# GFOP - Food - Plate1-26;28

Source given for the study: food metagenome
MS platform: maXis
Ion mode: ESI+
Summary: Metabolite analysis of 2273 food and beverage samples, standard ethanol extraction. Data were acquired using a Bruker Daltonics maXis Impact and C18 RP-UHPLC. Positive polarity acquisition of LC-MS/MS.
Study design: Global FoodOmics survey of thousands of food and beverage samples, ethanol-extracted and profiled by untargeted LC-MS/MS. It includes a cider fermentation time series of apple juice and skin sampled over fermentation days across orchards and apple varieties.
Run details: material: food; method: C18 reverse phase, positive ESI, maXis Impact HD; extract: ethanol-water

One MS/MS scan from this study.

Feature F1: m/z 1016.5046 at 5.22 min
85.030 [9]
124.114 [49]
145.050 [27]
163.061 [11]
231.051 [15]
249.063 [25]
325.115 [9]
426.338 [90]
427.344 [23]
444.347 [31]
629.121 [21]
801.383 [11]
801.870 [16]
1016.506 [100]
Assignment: Low-mass fragments fit 124.114 C8H14N+.
